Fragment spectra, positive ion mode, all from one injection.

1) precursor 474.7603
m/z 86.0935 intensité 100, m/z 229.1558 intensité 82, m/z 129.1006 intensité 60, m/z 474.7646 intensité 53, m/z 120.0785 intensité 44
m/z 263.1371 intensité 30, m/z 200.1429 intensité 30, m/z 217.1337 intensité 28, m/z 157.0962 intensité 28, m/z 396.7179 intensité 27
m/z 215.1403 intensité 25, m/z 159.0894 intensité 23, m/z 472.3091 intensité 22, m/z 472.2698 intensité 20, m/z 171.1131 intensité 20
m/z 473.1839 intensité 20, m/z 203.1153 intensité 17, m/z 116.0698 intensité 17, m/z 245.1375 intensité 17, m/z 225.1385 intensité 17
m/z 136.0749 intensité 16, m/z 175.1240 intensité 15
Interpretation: Small ions: 157.0962 C7H13N2O2+, 136.0749 C8H10NO+, 116.0698 C5H10NO2+. Commonly read as 136.0749 (tyrosine immonium), though other structures fit. No formula scored well. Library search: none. tR 3.3 min.

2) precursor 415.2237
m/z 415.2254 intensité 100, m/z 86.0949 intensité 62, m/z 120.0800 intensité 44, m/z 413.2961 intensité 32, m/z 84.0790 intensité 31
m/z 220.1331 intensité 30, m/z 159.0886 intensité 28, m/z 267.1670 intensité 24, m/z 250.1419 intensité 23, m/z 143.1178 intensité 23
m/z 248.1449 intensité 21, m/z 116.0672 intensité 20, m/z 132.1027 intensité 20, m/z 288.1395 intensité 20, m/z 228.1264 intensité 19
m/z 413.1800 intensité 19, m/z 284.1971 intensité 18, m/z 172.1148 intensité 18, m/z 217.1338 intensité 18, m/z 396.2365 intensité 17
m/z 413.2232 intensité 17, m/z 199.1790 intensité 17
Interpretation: Small ions: 143.1178 C7H15N2O+, 120.0800 C8H10N+. Commonly read as 120.0800 (phenylalanine immonium), though other structures fit. No formula scored well. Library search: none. tR 3.4 min.

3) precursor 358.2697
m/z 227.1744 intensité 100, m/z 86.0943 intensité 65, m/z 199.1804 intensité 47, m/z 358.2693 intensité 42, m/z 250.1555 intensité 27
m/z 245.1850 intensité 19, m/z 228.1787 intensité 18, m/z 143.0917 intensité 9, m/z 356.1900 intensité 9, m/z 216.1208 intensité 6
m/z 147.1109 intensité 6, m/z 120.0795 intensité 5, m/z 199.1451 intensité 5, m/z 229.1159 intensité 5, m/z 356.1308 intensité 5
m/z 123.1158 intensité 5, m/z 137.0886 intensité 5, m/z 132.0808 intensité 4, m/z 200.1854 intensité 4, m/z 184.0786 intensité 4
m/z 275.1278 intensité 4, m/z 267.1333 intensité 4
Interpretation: Likely formula C18H35N3O4 ([M+H]+, ion C18H36N3O4+). A better scan would help confirm this. tR 3.2 min.
Annotated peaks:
  358.2693: C18H36N3O4+ precursor
  250.1555: C15H22O3+•
  245.1850: C12H25N2O3+
  227.1744: C12H23N2O2+
  199.1804: C11H23N2O+
  132.0808: C9H10N+
  123.1158: C9H15+
  120.0795: C8H10N+

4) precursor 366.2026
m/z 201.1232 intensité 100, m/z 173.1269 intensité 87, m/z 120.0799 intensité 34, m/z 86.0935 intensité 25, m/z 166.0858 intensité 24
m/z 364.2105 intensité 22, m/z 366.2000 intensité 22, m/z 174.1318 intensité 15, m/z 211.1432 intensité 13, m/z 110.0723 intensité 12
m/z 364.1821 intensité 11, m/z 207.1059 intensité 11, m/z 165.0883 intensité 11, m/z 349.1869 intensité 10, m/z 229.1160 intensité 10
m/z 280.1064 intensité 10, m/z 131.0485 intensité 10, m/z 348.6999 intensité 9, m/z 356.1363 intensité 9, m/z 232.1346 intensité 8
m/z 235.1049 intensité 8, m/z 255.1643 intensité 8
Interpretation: Likely formula C18H27N3O5 ([M+H]+, ion C18H28N3O5+). tR 3.0 min.
Ranked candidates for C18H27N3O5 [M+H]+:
  Leu-Ser-Phe, CC(C)CC(N)C(=O)NC(CO)C(=O)NC(Cc1ccccc1)C(=O)O: 14%
  Ser-Leu-Phe, CC(C)CC(NC(=O)C(N)CO)C(=O)NC(Cc1ccccc1)C(=O)O: 13%
  Ser-Ile-Phe, CCC(C)C(NC(=O)C(N)CO)C(=O)NC(Cc1ccccc1)C(=O)O: 11%
  Thr-Val-Phe, CC(C)C(NC(=O)C(N)C(C)O)C(=O)NC(Cc1ccccc1)C(=O)O: 8%
  CC(C)CC(NC(=O)C(O)CN)C(=O)NC(Cc1ccccc1)C(=O)O: 4%
  other: 50%
Annotated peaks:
  366.2000: C18H28N3O5+ precursor
  211.1432: C11H19N2O2+
  201.1232: C9H17N2O3+
  173.1269: C8H17N2O2+
  166.0858: C9H12NO2+
  165.0883: C8H11N3O+•
  131.0485: C9H7O+
  120.0799: C8H10N+

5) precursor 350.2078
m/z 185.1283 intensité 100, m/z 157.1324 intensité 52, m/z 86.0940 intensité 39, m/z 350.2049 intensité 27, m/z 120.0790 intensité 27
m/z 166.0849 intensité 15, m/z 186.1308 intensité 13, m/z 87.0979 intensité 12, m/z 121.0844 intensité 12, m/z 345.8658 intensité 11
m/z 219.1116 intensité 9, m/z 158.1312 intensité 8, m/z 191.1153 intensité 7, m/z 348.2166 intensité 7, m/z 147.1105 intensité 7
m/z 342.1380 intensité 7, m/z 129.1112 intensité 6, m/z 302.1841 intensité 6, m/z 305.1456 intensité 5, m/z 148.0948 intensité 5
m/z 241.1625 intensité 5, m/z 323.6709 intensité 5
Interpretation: Tentatively Phe-Ala-Leu, CC(C)CC(NC(=O)C(C)NC(=O)C(N)Cc1ccccc1)C(=O)O or a related isomer (C18H27N3O4, [M+H]+). A better scan would help confirm this. tR 3.1 min.
Ranked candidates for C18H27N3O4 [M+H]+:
  Phe-Ala-Leu, CC(C)CC(NC(=O)C(C)NC(=O)C(N)Cc1ccccc1)C(=O)O: 13%
  Phe-Ala-Ile, CCC(C)C(NC(=O)C(C)NC(=O)C(N)Cc1ccccc1)C(=O)O: 8%
  Ala-Phe-Leu, CC(C)CC(NC(=O)C(Cc1ccccc1)NC(=O)C(C)N)C(=O)O: 5%
  Leu-Ala-Phe, CC(C)CC(N)C(=O)NC(C)C(=O)NC(Cc1ccccc1)C(=O)O: 5%
  Ala-Leu-Phe, CC(C)CC(NC(=O)C(C)N)C(=O)NC(Cc1ccccc1)C(=O)O: 4%
  other: 65%
Annotated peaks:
  350.2049: C18H28N3O4+ precursor
  302.1841: C17H24N3O2+ (CH4O2 lost)
  219.1116: C12H15N2O2+
  185.1283: C9H17N2O2+
  166.0849: C9H12NO2+
  157.1324: C8H17N2O+

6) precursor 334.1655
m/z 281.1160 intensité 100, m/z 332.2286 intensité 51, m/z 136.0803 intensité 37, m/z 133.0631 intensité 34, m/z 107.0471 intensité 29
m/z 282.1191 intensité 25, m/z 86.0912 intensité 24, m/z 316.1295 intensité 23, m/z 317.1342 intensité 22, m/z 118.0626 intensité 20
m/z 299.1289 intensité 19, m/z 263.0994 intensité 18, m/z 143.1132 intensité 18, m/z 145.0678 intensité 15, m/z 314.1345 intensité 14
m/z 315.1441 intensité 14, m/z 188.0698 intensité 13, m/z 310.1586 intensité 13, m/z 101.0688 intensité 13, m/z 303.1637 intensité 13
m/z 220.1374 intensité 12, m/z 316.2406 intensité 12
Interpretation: Ion formula probably C18H24NO5+. tR 3.3 min.

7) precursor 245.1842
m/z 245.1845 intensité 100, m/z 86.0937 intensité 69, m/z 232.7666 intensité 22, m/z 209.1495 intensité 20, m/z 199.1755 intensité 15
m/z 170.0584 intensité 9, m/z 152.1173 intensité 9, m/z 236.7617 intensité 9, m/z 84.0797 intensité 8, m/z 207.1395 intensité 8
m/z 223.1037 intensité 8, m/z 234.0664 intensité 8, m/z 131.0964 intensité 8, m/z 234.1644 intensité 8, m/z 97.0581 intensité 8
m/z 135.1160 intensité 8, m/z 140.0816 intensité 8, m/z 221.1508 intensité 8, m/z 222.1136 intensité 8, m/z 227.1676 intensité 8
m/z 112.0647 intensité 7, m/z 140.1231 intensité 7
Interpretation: Small ions: 84.0797 C5H10N+. No formula scored well. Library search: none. tR 3.1 min.

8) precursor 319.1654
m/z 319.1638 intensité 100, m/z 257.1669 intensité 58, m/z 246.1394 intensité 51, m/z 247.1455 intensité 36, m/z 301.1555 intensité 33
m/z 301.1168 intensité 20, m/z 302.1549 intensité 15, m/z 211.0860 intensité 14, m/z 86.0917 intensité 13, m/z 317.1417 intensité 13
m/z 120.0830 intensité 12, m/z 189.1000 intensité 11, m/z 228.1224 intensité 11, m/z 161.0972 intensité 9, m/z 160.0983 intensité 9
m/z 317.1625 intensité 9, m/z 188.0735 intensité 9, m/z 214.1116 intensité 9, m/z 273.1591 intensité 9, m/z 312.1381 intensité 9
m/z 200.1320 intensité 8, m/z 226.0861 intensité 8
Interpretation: Ion formula probably C17H23N2O4+. tR 3.2 min.

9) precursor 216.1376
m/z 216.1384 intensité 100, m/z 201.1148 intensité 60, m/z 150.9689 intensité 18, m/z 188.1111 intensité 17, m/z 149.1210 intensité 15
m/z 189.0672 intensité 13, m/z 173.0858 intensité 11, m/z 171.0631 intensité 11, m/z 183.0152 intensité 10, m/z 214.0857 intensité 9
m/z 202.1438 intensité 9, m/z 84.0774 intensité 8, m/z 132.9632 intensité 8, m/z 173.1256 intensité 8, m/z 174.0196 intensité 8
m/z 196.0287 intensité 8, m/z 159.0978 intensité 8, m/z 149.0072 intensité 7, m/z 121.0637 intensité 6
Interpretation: Ion formula probably C14H18NO+. A better scan would help confirm this. tR 3.3 min.

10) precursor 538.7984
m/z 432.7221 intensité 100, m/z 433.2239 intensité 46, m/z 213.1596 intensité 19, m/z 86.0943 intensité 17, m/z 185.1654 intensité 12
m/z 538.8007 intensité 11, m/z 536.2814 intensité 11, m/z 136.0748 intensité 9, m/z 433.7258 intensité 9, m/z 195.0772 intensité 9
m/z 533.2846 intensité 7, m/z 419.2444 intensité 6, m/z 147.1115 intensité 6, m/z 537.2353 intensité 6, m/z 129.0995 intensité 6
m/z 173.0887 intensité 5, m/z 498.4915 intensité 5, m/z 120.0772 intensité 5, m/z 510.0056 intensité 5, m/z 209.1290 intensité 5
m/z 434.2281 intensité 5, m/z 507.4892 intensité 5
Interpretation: Small ions: 147.1115 C6H15N2O2+, 136.0748 C8H10NO+. No formula scored well. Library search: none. tR 3.2 min.

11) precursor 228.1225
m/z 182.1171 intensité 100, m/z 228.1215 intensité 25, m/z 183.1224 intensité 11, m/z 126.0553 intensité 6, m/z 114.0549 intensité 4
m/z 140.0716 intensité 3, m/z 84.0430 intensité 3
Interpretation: Likely formula C11H17NO4 ([M+H]+, ion C11H18NO4+). Likely class: Carboxylic acids and derivatives. A better scan would help confirm this. tR 3.4 min.
Annotated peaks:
  228.1215: C11H18NO4+ precursor
  182.1171: C10H16NO2+ (CH2O2 lost)
  126.0553: C6H8NO2+
  114.0549: C5H8NO2+

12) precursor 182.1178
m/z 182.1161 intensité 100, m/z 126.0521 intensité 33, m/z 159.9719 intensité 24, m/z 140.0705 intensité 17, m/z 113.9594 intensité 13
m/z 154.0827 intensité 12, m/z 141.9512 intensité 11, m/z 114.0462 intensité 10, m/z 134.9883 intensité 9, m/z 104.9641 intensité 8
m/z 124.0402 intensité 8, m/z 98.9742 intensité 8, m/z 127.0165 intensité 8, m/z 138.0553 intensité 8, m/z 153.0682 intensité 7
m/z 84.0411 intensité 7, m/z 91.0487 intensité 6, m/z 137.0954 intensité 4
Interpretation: Ion formula probably C10H16NO2+. tR 3.4 min.

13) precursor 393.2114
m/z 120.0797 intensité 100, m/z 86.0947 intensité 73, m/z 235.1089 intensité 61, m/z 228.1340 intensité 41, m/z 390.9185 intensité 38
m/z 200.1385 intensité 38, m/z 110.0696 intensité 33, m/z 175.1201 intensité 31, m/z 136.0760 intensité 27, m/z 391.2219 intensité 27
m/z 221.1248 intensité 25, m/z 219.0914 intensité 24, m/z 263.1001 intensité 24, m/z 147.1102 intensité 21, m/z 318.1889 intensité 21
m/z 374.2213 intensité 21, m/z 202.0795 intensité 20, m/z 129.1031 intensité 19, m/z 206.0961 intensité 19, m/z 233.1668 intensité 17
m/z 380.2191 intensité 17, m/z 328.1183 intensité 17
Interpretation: Ion formula probably C19H29N4O5+. A better scan would help confirm this. tR 3.1 min.

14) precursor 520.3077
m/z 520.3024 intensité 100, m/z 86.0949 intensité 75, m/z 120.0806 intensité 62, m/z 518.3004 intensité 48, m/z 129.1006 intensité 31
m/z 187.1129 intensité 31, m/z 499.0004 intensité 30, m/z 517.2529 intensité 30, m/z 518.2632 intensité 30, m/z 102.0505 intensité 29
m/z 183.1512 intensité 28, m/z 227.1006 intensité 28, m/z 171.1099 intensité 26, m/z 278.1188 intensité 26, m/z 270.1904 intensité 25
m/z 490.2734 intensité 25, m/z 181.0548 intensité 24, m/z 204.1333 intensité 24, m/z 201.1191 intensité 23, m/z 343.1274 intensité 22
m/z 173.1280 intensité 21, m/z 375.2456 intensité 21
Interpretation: Small ions: 173.1280 C8H17N2O2+, 120.0806 C8H10N+. Commonly read as 120.0806 (phenylalanine immonium), though other structures fit. No formula scored well. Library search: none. tR 3.3 min.

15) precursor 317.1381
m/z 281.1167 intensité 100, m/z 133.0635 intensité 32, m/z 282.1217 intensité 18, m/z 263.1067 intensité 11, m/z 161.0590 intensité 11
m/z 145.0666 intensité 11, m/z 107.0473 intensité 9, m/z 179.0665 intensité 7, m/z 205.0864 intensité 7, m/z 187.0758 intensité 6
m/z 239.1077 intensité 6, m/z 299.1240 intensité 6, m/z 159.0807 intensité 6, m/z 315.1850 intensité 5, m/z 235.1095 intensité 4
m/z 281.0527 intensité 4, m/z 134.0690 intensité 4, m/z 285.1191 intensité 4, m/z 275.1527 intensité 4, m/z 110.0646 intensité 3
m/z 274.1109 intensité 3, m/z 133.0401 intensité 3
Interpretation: Ion formula probably C18H21O5+. A better scan would help confirm this. tR 3.3 min.
Annotated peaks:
  281.1167: C18H17O3+ (2 H2O lost)
  235.1095: C17H15O+ (CH6O4 lost)
  161.0590: C10H9O2+
  133.0635: C9H9O+

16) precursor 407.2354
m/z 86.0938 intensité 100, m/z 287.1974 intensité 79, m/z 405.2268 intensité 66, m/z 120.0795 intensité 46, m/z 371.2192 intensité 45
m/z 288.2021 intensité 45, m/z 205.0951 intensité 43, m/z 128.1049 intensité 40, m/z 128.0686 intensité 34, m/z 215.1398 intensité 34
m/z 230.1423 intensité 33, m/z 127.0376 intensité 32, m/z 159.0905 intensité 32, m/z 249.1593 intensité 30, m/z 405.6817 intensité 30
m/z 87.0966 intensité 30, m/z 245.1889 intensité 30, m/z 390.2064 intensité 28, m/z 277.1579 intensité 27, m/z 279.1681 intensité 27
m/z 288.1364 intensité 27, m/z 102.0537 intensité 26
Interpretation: Precursor loses NH3 to 390.2064. Small ions: 159.0905 C10H11N2+, 120.0795 C8H10N+. Commonly read as 159.0905 (tryptophan immonium), 120.0795 (phenylalanine immonium), though other structures fit. No formula scored well. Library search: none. tR 3.1 min.

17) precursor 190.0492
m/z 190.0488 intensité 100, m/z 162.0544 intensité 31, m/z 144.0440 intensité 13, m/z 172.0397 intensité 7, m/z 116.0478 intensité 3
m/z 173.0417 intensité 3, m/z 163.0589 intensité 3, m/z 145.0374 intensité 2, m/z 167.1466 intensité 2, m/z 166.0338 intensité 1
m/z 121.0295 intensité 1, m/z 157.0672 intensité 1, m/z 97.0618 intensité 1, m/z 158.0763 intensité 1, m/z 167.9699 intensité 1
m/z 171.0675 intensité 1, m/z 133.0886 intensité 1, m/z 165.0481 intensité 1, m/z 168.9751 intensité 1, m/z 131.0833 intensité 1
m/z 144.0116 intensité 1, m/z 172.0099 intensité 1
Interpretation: Likely formula C10H7NO3 ([M+H]+, ion C10H8NO3+). A better scan would help confirm this. tR 3.2 min.
Ranked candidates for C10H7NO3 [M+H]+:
  Kynurenic acid, O=C(O)c1cc(=O)c2ccccc2[nH]1: 28%
  8-hydroxy-2-quinolinecarboxylic acid, O=C(O)c1ccc2cccc(O)c2n1: 9%
  other: 63%
Annotated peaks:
  190.0488: C10H8NO3+ precursor
  162.0544: C9H8NO2+ (CO lost)
  144.0440: C9H6NO+ (CH2O2 lost)

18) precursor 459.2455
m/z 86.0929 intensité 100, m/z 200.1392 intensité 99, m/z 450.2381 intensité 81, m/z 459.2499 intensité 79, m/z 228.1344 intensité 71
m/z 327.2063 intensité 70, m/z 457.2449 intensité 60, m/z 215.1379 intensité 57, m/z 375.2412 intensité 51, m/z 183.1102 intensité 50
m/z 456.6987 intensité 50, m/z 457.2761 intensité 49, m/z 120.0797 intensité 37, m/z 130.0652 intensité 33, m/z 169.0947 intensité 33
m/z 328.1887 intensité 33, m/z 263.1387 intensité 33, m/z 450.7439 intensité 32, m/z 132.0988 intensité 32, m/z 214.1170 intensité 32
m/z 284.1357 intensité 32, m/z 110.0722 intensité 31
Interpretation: Small ions: 130.0652 C9H8N+, 120.0797 C8H10N+. Commonly read as 130.0652 (indole methylene), 120.0797 (phenylalanine immonium), though other structures fit. No formula scored well. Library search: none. tR 3.1 min.

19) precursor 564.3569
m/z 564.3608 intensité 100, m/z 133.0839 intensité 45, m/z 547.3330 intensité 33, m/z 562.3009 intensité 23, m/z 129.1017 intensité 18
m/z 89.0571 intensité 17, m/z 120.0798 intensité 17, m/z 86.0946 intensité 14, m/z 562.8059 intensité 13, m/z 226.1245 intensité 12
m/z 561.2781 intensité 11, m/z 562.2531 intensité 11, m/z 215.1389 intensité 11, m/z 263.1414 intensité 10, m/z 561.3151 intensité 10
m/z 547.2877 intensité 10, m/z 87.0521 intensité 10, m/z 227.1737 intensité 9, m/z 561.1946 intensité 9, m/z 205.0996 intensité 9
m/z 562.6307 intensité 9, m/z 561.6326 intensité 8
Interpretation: Small ions: 129.1017 C6H13N2O+, 120.0798 C8H10N+. Commonly read as 120.0798 (phenylalanine immonium), though other structures fit. No formula scored well. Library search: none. tR 3.0 min.

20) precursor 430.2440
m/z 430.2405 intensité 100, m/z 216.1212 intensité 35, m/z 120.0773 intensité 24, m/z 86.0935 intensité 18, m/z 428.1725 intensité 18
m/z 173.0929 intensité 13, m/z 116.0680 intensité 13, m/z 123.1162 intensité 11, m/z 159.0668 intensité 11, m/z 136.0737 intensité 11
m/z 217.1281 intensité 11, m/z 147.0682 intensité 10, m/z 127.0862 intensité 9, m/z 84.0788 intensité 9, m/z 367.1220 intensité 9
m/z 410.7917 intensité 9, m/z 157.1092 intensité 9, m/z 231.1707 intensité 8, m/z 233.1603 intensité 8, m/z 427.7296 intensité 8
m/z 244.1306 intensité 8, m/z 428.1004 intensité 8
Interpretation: Ion formula C21H36NO8+; adduct and structure open. A better scan would help confirm this. tR 3.1 min.

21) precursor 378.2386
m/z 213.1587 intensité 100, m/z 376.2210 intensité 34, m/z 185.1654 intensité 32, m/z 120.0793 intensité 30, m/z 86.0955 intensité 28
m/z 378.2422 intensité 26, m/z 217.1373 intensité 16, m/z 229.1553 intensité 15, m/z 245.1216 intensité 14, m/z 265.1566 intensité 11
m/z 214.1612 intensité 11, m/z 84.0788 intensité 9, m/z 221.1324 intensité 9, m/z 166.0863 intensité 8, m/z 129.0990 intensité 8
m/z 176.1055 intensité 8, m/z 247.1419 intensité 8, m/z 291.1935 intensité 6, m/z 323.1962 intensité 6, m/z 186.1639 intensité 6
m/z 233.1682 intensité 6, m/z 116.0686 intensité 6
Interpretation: Tentatively Val-Leu-Phe, CC(C)CC(NC(=O)C(N)C(C)C)C(=O)NC(Cc1ccccc1)C(=O)O or a related isomer (C20H31N3O4, [M+H]+). Likely class: Polypeptides. tR 3.1 min.
Ranked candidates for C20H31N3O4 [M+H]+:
  Leu-Val-Phe, CC(C)CC(N)C(=O)NC(C(=O)NC(Cc1ccccc1)C(=O)O)C(C)C: 15%
  Ile-Val-Phe, CCC(C)C(N)C(=O)NC(C(=O)NC(Cc1ccccc1)C(=O)O)C(C)C: 8%
  Val-Ile-Phe, CCC(C)C(NC(=O)C(N)C(C)C)C(=O)NC(Cc1ccccc1)C(=O)O: 5%
  Val-Leu-Phe, CC(C)CC(NC(=O)C(N)C(C)C)C(=O)NC(Cc1ccccc1)C(=O)O: 4%
  other: 68%
Annotated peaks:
  323.1962: C17H27N2O4+ (C3H5N lost)
  291.1935: C18H27O3+ (C2H5N3O lost)
  265.1566: C19H21O+
  247.1419: C14H19N2O2+
  229.1553: C14H19N3+•
  213.1587: C11H21N2O2+
  176.1055: C11H14NO+
  166.0863: C9H12NO2+
  120.0793: C8H10N+
  86.0955: C5H12N+

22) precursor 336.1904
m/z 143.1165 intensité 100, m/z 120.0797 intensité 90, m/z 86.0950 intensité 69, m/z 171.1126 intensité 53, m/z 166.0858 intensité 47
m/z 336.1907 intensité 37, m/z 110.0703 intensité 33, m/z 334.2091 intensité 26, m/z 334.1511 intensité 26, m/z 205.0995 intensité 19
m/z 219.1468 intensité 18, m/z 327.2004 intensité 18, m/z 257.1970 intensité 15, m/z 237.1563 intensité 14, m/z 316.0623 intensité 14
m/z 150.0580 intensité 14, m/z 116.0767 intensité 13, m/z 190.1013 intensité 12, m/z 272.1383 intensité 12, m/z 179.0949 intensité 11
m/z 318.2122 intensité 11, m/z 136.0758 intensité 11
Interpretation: Likely formula C17H25N3O4 ([M+H]+, ion C17H26N3O4+). A better scan would help confirm this. tR 3.0 min.
Ranked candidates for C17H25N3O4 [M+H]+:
  Gly-Leu-Phe, CC(C)CC(NC(=O)CN)C(=O)NC(Cc1ccccc1)C(=O)O: 18%
  Leu-Gly-Phe, CC(C)CC(N)C(=O)NCC(=O)NC(Cc1ccccc1)C(=O)O: 11%
  Ile-Gly-Phe, CCC(C)C(N)C(=O)NCC(=O)NC(Cc1ccccc1)C(=O)O: 3%
  Gly-Ile-Phe, CCC(C)C(NC(=O)CN)C(=O)NC(Cc1ccccc1)C(=O)O: 3%
  other: 65%
Annotated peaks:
  336.1907: C17H26N3O4+ precursor
  272.1383: C15H18N3O2+ (C2H8O2 lost)
  205.0995: C16H13+
  171.1126: C8H15N2O2+
  166.0858: C9H12NO2+
  143.1165: C7H15N2O+
  136.0758: C8H10NO+
  120.0797: C8H10N+
  110.0703: C5H8N3+
  86.0950: C5H12N+

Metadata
Organism or sample type: Mus musculus
MS platform: maXis
Preparation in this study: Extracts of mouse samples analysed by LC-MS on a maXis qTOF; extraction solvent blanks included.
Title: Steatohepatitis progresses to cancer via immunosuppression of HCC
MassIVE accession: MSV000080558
